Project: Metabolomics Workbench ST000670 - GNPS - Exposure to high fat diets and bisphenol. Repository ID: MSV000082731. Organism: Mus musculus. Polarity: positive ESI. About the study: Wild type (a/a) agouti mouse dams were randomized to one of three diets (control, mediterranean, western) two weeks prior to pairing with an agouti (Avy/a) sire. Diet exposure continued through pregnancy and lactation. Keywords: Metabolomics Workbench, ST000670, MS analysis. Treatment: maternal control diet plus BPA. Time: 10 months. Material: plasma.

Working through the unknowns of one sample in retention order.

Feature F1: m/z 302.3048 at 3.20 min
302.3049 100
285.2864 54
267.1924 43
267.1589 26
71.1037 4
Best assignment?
Composition C18H40NO2+; not identified further.

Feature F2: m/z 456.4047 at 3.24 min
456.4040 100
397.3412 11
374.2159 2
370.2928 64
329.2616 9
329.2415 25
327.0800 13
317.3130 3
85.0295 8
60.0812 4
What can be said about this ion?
Best ion formula, uncertain: C27H54NO4+.

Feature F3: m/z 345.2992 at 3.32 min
345.2995 25 precursor
328.0799 18
327.2884 100 C20H39O3+ loss of H2O
271.2614 5 C17H35O2+ loss of C3H6O2
253.2516 26 C17H33O+ loss of C3H8O3
199.0228 3
95.0860 3
85.1011 4
71.0865 5
57.0718 7
What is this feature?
A weak lead: MG 17:0, C20H40O4, [M+H]+.

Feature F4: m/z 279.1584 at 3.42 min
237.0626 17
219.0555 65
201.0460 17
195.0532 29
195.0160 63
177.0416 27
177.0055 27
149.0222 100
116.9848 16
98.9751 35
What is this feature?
C16H23O4+; most likely C16H22O4 as [M+H]+. No structure assigned.

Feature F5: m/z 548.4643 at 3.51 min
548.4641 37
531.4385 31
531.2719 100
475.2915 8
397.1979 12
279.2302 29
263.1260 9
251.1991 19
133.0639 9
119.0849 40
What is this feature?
Neutral losses: NH3 to 531.4385. By mass alone: 119.0849 C9H11+.

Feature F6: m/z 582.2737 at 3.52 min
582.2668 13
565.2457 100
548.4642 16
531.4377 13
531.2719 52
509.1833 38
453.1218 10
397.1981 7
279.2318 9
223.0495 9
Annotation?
Neutral losses: NH3 to 565.2457. Candidate ion formulas, none certain: C34H40F3NO2P+ 0.14.

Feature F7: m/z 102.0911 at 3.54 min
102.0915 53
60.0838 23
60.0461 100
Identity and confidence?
Best ion formula, uncertain: C5H12NO+.

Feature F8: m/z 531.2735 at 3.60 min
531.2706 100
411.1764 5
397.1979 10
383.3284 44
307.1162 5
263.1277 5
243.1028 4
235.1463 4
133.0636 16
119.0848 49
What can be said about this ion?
By mass alone: 119.0848 C9H11+. Candidate ion formulas, none certain: C28H44NaO6S+ 0.15.

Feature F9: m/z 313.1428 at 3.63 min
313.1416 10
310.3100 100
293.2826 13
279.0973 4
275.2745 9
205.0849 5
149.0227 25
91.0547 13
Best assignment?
Composition C19H21O4+; not identified further. Much of the strong signal is not assigned to this ion.

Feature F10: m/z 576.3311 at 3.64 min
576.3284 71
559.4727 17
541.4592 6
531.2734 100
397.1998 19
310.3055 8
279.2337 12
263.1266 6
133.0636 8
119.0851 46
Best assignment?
Neutral losses: C2H7N to 531.2734. By mass alone: 119.0851 C9H11+.

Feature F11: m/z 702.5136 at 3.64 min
702.5133 100 precursor
576.4931 3
576.4239 2 C34H58NO6+ loss of C5H10N4
576.3307 12
559.4666 3 C31H63N2O6+ loss of C8H5N3
531.2694 18
503.2871 4 C26H39N4O6+ loss of C13H29N
397.2031 3
177.0901 26 C11H13O2+
133.0621 4 C7H7N3+•
What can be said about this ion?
Likely Soblidotin, CCC(C)C(C(CC(=O)N1CCCC1C(OC)C(C)C(=O)NCCc1ccccc1)OC)N(C)C(=O)C(NC(=O)C(C(C)C)N(C)C)C(C)C or a close isomer (C39H67N5O6, [M+H]+). A better scan would help confirm this.
Chance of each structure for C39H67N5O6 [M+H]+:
- Soblidotin, CCC(C)C(C(CC(=O)N1CCCC1C(OC)C(C)C(=O)NCCc1ccccc1)OC)N(C)C(=O)C(NC(=O)C(C(C)C)N(C)C)C(C)C (0.11)
- not listed (0.89)

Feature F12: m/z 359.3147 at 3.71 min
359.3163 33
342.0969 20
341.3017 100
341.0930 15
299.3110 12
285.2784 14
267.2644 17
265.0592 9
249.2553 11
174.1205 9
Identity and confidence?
Composition C21H43O4+; not identified further. A better scan would help confirm this.

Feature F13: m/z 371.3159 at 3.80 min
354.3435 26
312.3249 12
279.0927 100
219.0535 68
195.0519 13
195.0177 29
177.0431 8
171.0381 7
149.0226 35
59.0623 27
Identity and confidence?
C22H43O4+; most likely C22H42O4 as [M+H]+. No structure assigned. Much of the strong signal is not assigned to this ion.

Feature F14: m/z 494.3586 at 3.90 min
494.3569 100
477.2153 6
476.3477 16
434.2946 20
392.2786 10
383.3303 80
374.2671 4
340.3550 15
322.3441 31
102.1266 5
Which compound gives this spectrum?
Neutral losses: H2O to 476.3477. Candidate ion formulas, none certain: C27H48N3O5+ 0.61. If right, neutral C27H47N3O5, [M+H]+. Assuming C27H48N3O5+: main product ions: 476.3477 C27H46N3O4+, 392.2786 C23H38NO4+, 374.2671 C23H36NO3+, 322.3441 C22H44N+, 102.1266 C6H16N+. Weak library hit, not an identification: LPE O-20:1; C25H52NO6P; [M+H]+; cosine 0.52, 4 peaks.

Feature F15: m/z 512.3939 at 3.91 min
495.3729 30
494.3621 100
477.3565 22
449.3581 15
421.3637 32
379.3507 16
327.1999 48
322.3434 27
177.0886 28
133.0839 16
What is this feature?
Composition C29H54NO6+; not identified further. A better scan would help confirm this.

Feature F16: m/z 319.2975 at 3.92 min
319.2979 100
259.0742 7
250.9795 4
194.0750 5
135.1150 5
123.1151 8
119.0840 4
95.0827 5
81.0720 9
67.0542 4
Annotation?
Best ion formula, uncertain: C22H39O+.

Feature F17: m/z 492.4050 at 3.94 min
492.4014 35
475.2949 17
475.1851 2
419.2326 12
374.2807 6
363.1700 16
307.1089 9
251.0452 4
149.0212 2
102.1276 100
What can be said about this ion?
By mass alone: 102.1276 C6H16N+. Candidate ion formulas, none certain: C30H54NO4+ 0.10.

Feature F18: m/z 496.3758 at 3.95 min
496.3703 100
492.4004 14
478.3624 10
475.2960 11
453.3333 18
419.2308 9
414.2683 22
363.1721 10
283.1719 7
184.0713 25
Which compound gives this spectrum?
No confident match or formula.

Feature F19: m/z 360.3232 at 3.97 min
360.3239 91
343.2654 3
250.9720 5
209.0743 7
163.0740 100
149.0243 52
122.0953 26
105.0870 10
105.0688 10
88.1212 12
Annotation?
Best ion formula, uncertain: C24H42NO+. A better scan would help confirm this. Much of the strong signal is not assigned to this ion.

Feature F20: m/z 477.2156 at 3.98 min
477.2138 44 precursor
436.3434 31
435.1673 100 C19H33O7P2+ loss of C3H6
417.1588 10 C19H31O6P2+ loss of C3H8O
391.2845 26
379.1038 13 C15H25O7P2+ loss of C7H14
229.0014 54 C5H11O6P2+
183.0402 23
165.0298 16 C5H10O4P+
149.0224 15 C8H5O3+
Best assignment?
Best ion formula, uncertain: C22H39O7P2+. A better scan would help confirm this.

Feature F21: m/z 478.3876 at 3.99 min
478.3885 39 precursor
436.1715 6
435.1682 15
379.1066 3
229.0011 9
183.0408 4
165.0306 3
88.1127 100 C5H14N+
88.0761 3
Best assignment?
Best ion formula, uncertain: C29H52NO4+. The call may need more than this one scan.

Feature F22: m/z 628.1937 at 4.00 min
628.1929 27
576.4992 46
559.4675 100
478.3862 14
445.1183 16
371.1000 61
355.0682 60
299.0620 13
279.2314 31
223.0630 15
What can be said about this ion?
Reads as siloxane background ion. A better scan would help confirm this.

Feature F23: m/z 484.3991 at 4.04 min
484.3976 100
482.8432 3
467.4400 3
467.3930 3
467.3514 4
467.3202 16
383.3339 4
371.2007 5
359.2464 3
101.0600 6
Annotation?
By mass alone: 101.0600 C5H9O2+.

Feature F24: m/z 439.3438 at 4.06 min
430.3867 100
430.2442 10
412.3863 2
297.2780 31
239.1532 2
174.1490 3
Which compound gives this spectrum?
Best ion formula, uncertain: C26H47O5+. A better scan would help confirm this. Much of the strong signal is not assigned to this ion.

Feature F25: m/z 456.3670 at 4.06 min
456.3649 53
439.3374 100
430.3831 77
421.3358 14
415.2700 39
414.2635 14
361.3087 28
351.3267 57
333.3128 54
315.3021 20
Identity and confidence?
Composition C26H50NO5+; not identified further. A better scan would help confirm this.

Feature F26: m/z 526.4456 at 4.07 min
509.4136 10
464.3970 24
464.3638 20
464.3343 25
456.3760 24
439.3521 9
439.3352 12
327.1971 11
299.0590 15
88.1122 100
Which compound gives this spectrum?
By mass alone: 88.1122 C5H14N+.

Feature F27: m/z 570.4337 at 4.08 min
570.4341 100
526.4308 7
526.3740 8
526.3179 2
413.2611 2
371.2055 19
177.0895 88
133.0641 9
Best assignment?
Candidate ion formulas, none certain: C32H60NO7+ 0.24.

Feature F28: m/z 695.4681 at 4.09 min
695.4670 65 precursor
678.4446 41 C40H60N3O6+ loss of NH3
622.3728 6
580.5334 39
570.4337 79
570.3803 7
371.2018 7 C26H27O2+
242.1127 7 C10H16N3O4+
219.1720 100 C13H21N3+•
177.0897 33 C11H13O2+
Identity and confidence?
Best ion formula, uncertain: C40H63N4O6+.

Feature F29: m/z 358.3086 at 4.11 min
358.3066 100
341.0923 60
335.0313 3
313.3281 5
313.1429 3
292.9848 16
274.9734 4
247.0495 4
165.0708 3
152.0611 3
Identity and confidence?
Best ion formula, uncertain: C22H41NNaO+. This ion alone may not settle the call.

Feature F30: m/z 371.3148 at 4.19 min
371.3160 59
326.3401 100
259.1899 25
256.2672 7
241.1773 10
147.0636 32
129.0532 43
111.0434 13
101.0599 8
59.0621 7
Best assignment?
Composition C22H43O4+; not identified further. A better scan would help confirm this.
